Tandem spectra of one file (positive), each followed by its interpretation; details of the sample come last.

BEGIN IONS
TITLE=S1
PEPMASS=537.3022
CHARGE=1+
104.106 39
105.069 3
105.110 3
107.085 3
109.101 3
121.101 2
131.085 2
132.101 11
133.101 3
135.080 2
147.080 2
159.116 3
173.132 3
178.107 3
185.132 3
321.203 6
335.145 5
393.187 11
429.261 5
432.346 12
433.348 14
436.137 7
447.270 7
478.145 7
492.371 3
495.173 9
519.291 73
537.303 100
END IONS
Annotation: Ion C27H46NaO9+, likely [M+Na]+ of C27H46O9; structure open. tR 8.8 min.

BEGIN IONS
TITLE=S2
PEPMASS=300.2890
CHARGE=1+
104.070 4 C4H10NO2+
287.998 1
300.289 100 C18H38NO2+ precursor
END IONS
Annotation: Ion C18H38NO2+, likely [M+H]+ of C18H37NO2; structure open. This scan alone may not settle the call. Estimated probability 0.76. tR 8.9 min.

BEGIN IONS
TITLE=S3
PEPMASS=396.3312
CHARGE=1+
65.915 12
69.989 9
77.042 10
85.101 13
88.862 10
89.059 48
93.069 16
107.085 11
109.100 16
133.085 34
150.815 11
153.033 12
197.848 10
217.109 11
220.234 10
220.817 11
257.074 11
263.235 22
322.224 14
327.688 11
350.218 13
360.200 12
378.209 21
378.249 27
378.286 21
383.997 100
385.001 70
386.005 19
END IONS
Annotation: The ion is C20H46NO6+. This scan alone may not settle the call. tR 9.6 min.

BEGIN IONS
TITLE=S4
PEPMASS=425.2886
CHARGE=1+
81.069 56 C6H9+
93.070 47 C7H9+
95.085 52 C7H11+
105.069 56 C8H9+
107.085 51 C8H11+
109.101 100 C8H13+
119.085 50 C9H11+
121.064 59 C8H9O+
121.100 53 C9H13+
123.080 48 C8H11O+
133.100 55 C10H13+
135.116 58 C10H15+
145.101 56 C11H13+
147.117 58 C11H15+
149.095 48 C10H13O+
159.116 55 C12H15+
161.096 50 C11H13O+
161.132 52 C12H17+
163.111 56 C11H15O+
173.095 58 C12H13O+
175.111 47 C12H15O+
189.127 51 C13H17O+
229.121 48 C15H17O2+
286.245 55
379.227 50
407.222 66
407.259 84
407.302 70
END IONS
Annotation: Best ion formula, uncertain: C24H41O6+. Estimated probability 0.63. tR 8.7 min.

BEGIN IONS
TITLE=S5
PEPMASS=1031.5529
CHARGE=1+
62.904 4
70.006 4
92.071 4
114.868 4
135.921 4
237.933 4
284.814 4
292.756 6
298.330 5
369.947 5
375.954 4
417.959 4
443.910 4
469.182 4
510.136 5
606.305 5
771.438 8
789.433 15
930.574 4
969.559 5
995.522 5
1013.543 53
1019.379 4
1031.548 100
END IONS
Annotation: Precursor loses H2O to 1013.543. Fragments with one fitting formula: 92.071 C3H10NO2+. Formula: undetermined. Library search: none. tR 9.2 min.

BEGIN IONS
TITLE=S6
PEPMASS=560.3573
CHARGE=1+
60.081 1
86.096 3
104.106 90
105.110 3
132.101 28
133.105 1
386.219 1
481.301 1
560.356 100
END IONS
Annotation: Formula candidates: C32H50NO7+ (83% of fragment height). Under C32H50NO7+: fragments: 132.101 C6H14NO2+, 104.106 C5H14NO+. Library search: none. tR 9.0 min.

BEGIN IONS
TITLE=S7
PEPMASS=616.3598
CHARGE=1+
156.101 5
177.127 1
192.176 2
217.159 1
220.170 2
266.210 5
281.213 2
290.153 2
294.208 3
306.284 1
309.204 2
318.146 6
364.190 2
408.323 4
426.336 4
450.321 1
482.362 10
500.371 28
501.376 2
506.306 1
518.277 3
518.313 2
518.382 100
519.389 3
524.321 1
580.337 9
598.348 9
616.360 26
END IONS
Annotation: Precursor loses H3PO4 to 518.382. Formula candidates: C33H55KNO7+ (94% of fragment height). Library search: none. tR 9.2 min.

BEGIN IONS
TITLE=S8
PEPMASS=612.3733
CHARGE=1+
87.043 10 C4H7O2+
89.059 71 C4H9O2+
104.106 19
105.069 90 C8H9+
107.069 9 C4H11O3+
119.048 7 C8H7O+
121.064 100 C8H9O+
130.085 6
131.085 13 C10H11+
132.101 6
133.085 70 C6H13O3+
147.080 29 C10H11O+
149.095 12 C10H13O+
165.091 24 C10H13O2+
177.112 19 C8H17O4+
184.072 7
187.038 4 C11H7O3+
191.105 8 C12H15O2+
193.120 9 C12H17O2+
209.115 9 C12H17O3+
223.110 15 C16H15O+
225.126 19 C16H17O+
251.141 8 C18H19O+
269.152 36 C18H21O2+
492.332 9
576.349 9 C32H50NO8+ (loss of 2 H2O)
594.360 7 C32H52NO9+ (loss of H2O)
612.379 24
END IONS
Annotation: Ion C32H54NO10+, likely [M+NH4]+ of C32H50O10; structure open. Estimated probability 0.88. tR 8.8 min.
Chance of each structure for C32H50O10 [M+NH4]+: CC(c1ccccc1)c1ccc(OCCOCCOCCOCCOCCOCCOCCOCCOCCO)cc1 (in silico), p=9%; OCCOCCOCCOCCOCCOCCOCCOCCOCCOc1ccccc1CCc1ccccc1 (in silico), p=3%; other, p=88%

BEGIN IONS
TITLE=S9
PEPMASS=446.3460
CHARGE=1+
53.958 3
55.057 3
57.905 3
83.063 3
86.881 3
203.134 3
204.954 4
224.099 4
236.148 51 C10H22NO5+
277.163 4 C13H25O6+
299.333 3
428.336 24 C24H46NO5+ (loss of H2O)
446.345 100 C24H48NO6+ precursor
END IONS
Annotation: Best ion formula, uncertain: C24H48NO6+. Estimated probability 0.79. tR 9.1 min.

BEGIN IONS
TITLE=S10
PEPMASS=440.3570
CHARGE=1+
57.069 7 C4H9+
59.049 100 C3H7O+
71.085 7 C5H11+
81.069 7 C6H9+
83.085 8 C6H11+
85.101 15 C6H13+
89.059 19 C4H9O2+
95.085 10 C7H11+
107.085 9 C8H11+
115.111 39 C7H15O+
117.090 32 C6H13O2+
121.100 8 C9H13+
123.116 7 C9H15+
133.086 26 C6H13O3+
133.100 7 C10H13+
145.100 6 C11H13+
147.116 7 C11H15+
159.116 7 C12H15+
161.095 7 C11H13O+
163.110 8 C11H15O+
173.093 10
173.153 58 C10H21O2+
175.110 6 C12H15O+
177.111 7 C8H17O4+
283.171 9
422.235 6
422.275 7
431.998 14
END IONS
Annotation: Ion C22H50NO7+, likely [M+NH4]+ of C22H46O7; structure open. Estimated probability 0.90. tR 9.3 min.
Chance of each structure for C22H46O7 [M+NH4]+: CCCCOCC(C)OCC(C)OCC(C)OCC(C)OCC(C)OCC(C)O, p=21%; CCCCOC(C)COC(C)COC(C)COC(C)COC(C)COC(C)CO, p=12%; other, p=67%

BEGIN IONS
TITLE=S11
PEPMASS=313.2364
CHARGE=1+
57.070 5 C4H9+
71.085 13 C5H11+
81.070 5 C6H9+
83.085 6 C6H11+
85.100 7 C6H13+
95.085 12 C7H11+
101.059 9 C5H9O2+
109.101 9 C8H13+
111.043 6 C6H7O2+
123.117 5 C9H15+
129.054 45 C6H9O3+
133.101 4 C10H13+
147.065 53 C6H11O4+
147.117 4 C11H15+
171.117 4 C13H15+
183.102 7
239.144 4
239.237 5
253.159 7
257.154 4
257.249 4
271.167 6
281.192 4
285.187 5
295.167 12
295.210 8
298.172 4
313.240 100
END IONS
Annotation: The ion is C18H33O4+. This scan alone may not settle the call. Estimated probability 0.92. tR 9.7 min.

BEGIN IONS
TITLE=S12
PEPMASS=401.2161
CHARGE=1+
101.059 6 C5H9O2+
107.085 3
109.101 3
111.043 8 C6H7O2+
111.080 3
121.101 3
129.054 32 C6H9O3+
133.100 3
137.096 3
147.065 21 C6H11O4+
149.095 3
151.074 3
159.116 3
161.095 3
165.090 3
173.079 4
183.101 12 C10H15O3+
201.111 100 C10H17O4+
255.158 10 C14H23O4+
273.168 8 C14H25O5+
323.200 3
337.215 3
341.179 3
341.211 3
355.226 3
365.210 3
383.220 8
383.259 3
END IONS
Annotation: Best ion formula, uncertain: C20H33O8+. Estimated probability 0.82. tR 8.8 min.

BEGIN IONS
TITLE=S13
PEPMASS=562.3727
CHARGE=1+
58.946 1
73.028 1
81.069 2
86.096 3
93.069 2
95.085 2
104.106 82 C5H14NO+
105.110 6
107.085 1
109.064 1
109.100 2
121.101 2
127.038 1
132.101 26 C6H14NO2+
133.105 1
147.116 1
161.095 2
173.132 1
178.106 6 C7H16NO4+
184.073 4
186.112 4 C9H16NO3+
221.114 1
270.133 3
275.198 5 C18H27O2+
376.228 1
529.421 1
552.002 2
562.371 100 C32H52NO7+ precursor
END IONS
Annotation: Tentatively LDGCC 22:6, CCC=CCC=CCC=CCC=CCC=CCC=CCCC(=O)OCC(O)COC(OCC[N+](C)(C)C)C(=O)[O-] or a related isomer (C32H51NO7, [M+H]+). Estimated probability 0.64. tR 9.0 min.
Chance of each structure for C32H51NO7 [M+H]+: LDGCC 22:6, CCC=CCC=CCC=CCC=CCC=CCC=CCCC(=O)OCC(O)COC(OCC[N+](C)(C)C)C(=O)[O-], p=64%; CCC=CCC=CCC=CCC=CCC=CCC=CCCC(=O)OC(CO)COC(OCC[N+](C)(C)C)C(=O)[O-] (in silico), p=3%; other, p=33%

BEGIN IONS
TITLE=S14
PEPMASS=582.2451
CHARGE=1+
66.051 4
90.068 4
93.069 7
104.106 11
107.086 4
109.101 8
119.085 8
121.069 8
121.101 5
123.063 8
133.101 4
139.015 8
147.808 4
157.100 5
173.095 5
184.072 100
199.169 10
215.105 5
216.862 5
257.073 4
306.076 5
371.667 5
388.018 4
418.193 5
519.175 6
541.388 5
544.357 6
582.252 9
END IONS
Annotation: Fragments with one fitting formula: 157.100 C12H13+, 119.085 C9H11+, 109.101 C8H13+, 104.106 C5H14NO+, 93.069 C7H9+. Formula: undetermined. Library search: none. tR 9.1 min.

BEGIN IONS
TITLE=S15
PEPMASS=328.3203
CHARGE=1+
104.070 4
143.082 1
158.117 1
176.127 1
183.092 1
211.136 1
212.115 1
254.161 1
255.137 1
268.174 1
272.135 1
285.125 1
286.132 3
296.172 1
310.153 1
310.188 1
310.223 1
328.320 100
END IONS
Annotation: The ion is C20H42NO2+. tR 9.5 min.

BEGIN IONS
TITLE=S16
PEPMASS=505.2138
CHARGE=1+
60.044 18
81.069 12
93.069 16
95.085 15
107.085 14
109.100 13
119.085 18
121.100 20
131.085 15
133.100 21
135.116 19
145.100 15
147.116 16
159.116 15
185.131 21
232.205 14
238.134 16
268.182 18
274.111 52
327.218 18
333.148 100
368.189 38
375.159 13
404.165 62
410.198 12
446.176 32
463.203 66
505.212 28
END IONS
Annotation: Precursor loses C2H2O to 463.203. Fragments with one fitting formula: 159.116 C12H15+, 147.116 C11H15+, 145.100 C11H13+, 135.116 C10H15+, 133.100 C10H13+, 131.085 C10H11+, 121.100 C9H13+, 119.085 C9H11+, 109.100 C8H13+, 107.085 C8H11+, 95.085 C7H11+, 93.069 C7H9+, 81.069 C6H9+, 60.044 C2H6NO+. Formula candidates: C29H33N2O4S+ (100% of fragment height). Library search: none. tR 9.6 min.

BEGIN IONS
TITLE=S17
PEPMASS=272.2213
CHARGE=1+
90.054 100 C3H8NO2+
95.085 4 C7H11+
109.101 4 C8H13+
183.174 5 C12H23O+ (loss of C3H7NO2)
END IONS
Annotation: [M+H]+ of C15H29NO3; probably 2-(dodecanoylamino)propanoic acid, CCCCCCCCCCCC(=O)NC(C)C(=O)O or a near isomer. Class: Carboxylic acids and derivatives. Estimated probability 0.82. tR 9.3 min.
Chance of each structure for C15H29NO3 [M+H]+: 2-(dodecanoylamino)propanoic acid, CCCCCCCCCCCC(=O)NC(C)C(=O)O, p=41%; N-Dodecanoyl-N-methylglycine, CCCCCCCCCCCC(=O)N(C)CC(=O)O, p=17%; other, p=42%

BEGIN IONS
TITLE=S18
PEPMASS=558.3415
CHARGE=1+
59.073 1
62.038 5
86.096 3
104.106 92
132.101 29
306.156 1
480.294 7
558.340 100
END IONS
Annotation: Formula candidates: C32H48NO7+ (86% of fragment height). The first would be C32H47NO7 as [M+H]+. Under C32H48NO7+: peaks explained: 480.294 C26H42NO7+, 132.101 C6H14NO2+, 104.106 C5H14NO+. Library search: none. tR 9.0 min.

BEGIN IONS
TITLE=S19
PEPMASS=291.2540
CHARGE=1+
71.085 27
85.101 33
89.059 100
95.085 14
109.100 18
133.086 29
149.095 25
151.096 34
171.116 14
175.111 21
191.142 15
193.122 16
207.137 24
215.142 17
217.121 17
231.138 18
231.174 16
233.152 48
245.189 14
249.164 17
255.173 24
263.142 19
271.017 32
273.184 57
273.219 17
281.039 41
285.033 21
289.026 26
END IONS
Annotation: The ion is C16H35O4+. This scan alone may not settle the call. tR 9.6 min.

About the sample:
Source given for the study: environmental samples
Instrument: LTQ Orbitrap Elite
Method: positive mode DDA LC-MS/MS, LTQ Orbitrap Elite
Extract: PPL solid-phase extraction
Material: seawater dissolved organic matter
Setting: coastal pier, diel sampling
Title: Scripps Diel Pier Study 2022 DOM Positive Mode
